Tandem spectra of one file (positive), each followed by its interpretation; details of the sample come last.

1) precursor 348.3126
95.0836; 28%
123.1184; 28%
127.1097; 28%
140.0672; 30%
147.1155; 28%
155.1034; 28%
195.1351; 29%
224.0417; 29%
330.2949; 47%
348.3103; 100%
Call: Tentative composition C19H42NO4+. A better scan would help confirm this. Much of the strong signal is not assigned to this ion. Observed at 317 s.

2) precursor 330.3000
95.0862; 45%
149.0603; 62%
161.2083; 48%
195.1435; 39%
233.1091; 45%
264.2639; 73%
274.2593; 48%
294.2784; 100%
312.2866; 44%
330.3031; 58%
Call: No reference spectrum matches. Formula: undetermined. Losses from the precursor: 2 H2O to 294.2784. Low-mass fragments fit 95.0862 C7H11+. Observed at 318 s.

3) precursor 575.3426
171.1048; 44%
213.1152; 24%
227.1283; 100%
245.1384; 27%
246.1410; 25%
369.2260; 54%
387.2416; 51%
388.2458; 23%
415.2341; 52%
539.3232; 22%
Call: Ion formula C29H51O11+; adduct and structure open. A better scan would help confirm this. Observed at 319 s.

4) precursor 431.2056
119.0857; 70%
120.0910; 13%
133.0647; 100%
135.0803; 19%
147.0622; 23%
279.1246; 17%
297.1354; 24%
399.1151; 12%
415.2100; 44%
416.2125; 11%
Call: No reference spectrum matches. Formula: undetermined. Low-mass fragments fit 135.0803 C9H11O+, 119.0857 C9H11+. Observed at 321 s.

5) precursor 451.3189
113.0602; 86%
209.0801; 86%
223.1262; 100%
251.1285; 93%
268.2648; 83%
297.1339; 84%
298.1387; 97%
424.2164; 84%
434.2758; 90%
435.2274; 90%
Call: Tentative composition C22H47N2O5S+. A better scan would help confirm this. Observed at 322 s.

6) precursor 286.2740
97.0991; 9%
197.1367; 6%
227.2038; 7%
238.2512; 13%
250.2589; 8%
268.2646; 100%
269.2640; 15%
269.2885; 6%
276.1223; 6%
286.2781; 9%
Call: A weak lead: SPB 17:1;O2, C17H35NO2, [M+H]+. Estimated probability 0.57. Observed at 323 s.
Assigned peaks: m/z 268.2646 C17H34NO+

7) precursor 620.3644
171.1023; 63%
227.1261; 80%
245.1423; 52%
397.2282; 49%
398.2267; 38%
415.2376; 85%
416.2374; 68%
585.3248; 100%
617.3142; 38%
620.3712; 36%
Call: Ion formula C30H54NO12+; adduct and structure open. A better scan would help confirm this. Observed at 325 s.

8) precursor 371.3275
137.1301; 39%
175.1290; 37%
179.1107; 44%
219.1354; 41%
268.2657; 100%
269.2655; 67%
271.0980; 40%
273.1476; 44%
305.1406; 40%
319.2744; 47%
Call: Tentative composition C21H43N2O3+. A better scan would help confirm this. Much of the strong signal is not assigned to this ion. Observed at 325 s.

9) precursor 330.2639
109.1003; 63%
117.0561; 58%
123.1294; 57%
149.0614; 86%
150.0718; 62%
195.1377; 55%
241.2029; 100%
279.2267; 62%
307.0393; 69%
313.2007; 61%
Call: Ion formula C18H36NO4+; adduct and structure open. Much of the strong signal is not assigned to this ion. Observed at 327 s.

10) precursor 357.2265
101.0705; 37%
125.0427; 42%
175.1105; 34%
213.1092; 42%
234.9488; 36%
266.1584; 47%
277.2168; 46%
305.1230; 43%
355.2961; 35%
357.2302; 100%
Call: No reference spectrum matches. Formula: undetermined. Low-mass fragments fit 101.0705 C4H9N2O+. Observed at 330 s.

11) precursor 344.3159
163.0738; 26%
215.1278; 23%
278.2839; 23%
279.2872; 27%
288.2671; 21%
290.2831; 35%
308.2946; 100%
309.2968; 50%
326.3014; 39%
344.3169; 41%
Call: Ion formula C20H42NO3+; adduct and structure open. Observed at 335 s.

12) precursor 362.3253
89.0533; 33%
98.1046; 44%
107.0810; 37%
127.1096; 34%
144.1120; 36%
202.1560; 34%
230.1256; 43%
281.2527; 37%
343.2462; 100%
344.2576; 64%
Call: Tentative composition C20H44NO4+. A better scan would help confirm this. Much of the strong signal is not assigned to this ion. Observed at 336 s.

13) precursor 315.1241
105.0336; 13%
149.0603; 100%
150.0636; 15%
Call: Likely Diethylene glycol dibenzoate, O=C(OCCOCCOC(=O)c1ccccc1)c1ccccc1 (C18H18O5, [M+H]+). Estimated probability 0.84. Observed at 338 s.
Possible structures for C18H18O5 [M+H]+ (probability): Diethylene glycol dibenzoate, O=C(OCCOCCOC(=O)c1ccccc1)c1ccccc1, p=84%; something else, p=16%
Assigned peaks: m/z 105.0336 C7H5O+ benzoyl; m/z 149.0603 C9H9O2+ (piece *CCOC(=O)c1ccccc1)

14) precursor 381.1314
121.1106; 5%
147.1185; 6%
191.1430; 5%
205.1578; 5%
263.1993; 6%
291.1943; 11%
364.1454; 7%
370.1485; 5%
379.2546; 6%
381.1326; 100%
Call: Tentative composition C20H22NaO6+. Observed at 338 s.

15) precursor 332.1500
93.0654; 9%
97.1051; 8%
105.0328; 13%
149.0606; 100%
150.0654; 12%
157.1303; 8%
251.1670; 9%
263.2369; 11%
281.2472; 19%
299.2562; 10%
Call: Tentative composition C18H22NO5+. Estimated probability 0.80. Observed at 339 s.
Assigned peaks: m/z 105.0328 C7H5O+; m/z 149.0606 C9H9O2+

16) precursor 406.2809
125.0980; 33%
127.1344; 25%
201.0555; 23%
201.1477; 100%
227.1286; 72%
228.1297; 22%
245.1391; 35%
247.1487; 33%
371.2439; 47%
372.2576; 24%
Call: Ion formula C20H40NO7+; adduct and structure open. A better scan would help confirm this. Observed at 339 s.

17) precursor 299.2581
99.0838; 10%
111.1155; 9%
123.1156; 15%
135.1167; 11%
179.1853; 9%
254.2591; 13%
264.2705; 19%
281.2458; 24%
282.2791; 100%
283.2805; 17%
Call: Tentative composition C18H35O3+. Much of the strong signal is not assigned to this ion. Observed at 340 s.

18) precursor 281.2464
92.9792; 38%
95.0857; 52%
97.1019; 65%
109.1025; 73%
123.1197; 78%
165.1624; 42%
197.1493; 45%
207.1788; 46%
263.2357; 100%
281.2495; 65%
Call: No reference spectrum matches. Formula: undetermined. Losses from the precursor: H2O to 263.2357. Low-mass fragments fit 97.1019 C7H13+, 95.0857 C7H11+. Observed at 340 s.

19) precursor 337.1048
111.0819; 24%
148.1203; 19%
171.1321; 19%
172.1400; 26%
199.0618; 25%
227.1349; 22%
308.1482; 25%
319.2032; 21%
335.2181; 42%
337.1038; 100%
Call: Ion formula C18H18NaO5+; adduct and structure open. This ion alone may not settle the call. Much of the strong signal is not assigned to this ion. Observed at 341 s.

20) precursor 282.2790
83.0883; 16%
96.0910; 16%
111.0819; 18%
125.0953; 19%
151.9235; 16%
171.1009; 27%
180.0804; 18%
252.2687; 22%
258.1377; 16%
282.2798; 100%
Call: Tentative composition C18H36NO+. Much of the strong signal is not assigned to this ion. Observed at 341 s.

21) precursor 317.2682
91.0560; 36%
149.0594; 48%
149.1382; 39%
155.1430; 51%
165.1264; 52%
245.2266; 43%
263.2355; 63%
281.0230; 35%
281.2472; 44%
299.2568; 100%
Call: Tentative composition C18H37O4+. Much of the strong signal is not assigned to this ion. Observed at 347 s.

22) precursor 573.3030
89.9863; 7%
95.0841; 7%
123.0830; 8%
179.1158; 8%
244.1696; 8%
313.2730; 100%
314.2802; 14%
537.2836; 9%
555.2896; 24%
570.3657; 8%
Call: A weak lead: LPI 16:0, C25H49O12P, [M+H]+. Estimated probability 0.65. Observed at 354 s.
Assigned peaks: m/z 313.2730 C19H37O3+; m/z 537.2836 C25H46O10P+

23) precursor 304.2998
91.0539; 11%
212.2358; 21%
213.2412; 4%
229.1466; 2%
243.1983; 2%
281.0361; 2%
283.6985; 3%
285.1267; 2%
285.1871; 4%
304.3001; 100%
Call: [M]+ of C21H38N; a weak lead is Benzododecinium, CCCCCCCCCCCC[N+](C)(C)Cc1ccccc1 or something close to it. Observed at 355 s.

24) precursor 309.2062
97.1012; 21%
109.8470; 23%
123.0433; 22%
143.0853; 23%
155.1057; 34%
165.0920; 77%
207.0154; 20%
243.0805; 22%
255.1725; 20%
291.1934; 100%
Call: Tentative composition C18H29O4+. Observed at 360 s.

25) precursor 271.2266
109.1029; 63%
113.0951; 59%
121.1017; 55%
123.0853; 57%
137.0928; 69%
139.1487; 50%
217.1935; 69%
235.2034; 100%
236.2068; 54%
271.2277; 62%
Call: Tentative composition C16H31O3+. A better scan would help confirm this. Much of the strong signal is not assigned to this ion. Observed at 362 s.

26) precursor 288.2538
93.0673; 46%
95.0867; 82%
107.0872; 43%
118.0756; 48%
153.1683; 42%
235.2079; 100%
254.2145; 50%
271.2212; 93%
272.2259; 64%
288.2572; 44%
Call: Tentative composition C16H34NO3+. Much of the strong signal is not assigned to this ion. Observed at 362 s.

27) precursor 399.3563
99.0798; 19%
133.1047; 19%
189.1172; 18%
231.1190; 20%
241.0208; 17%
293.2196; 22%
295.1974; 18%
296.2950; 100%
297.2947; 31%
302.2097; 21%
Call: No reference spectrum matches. Formula: undetermined. Observed at 363 s.

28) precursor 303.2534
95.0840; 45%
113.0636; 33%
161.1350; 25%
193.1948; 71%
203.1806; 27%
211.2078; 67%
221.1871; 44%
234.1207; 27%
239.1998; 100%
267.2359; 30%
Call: Ion formula C17H35O4+; adduct and structure open. Much of the strong signal is not assigned to this ion. Observed at 364 s.

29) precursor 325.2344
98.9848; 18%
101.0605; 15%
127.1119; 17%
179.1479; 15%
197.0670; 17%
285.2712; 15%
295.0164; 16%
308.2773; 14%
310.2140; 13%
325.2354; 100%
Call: Ion formula C17H34NaO4+; adduct and structure open. This ion alone may not settle the call. Observed at 365 s.

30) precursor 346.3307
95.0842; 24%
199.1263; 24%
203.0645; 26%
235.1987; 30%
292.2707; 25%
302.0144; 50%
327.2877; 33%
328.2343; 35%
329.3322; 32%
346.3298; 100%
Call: Tentative composition C20H44NO3+. A better scan would help confirm this. Much of the strong signal is not assigned to this ion. Observed at 366 s.

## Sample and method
Organism: Homo sapiens
MS platform: maXis
Study design: Skin swabs from a single volunteer were collected at psoriasis lesions and at nearby healthy skin to compare skin metabolites. The design is a pilot observational comparison of lesional versus healthy skin, with blanks and empty swabs.
Sample metadata: clinical group: healthy; extract: ethanol-water (1:1); material: skin swab; method: C18 reverse phase, ESI positive, maXis
Dataset: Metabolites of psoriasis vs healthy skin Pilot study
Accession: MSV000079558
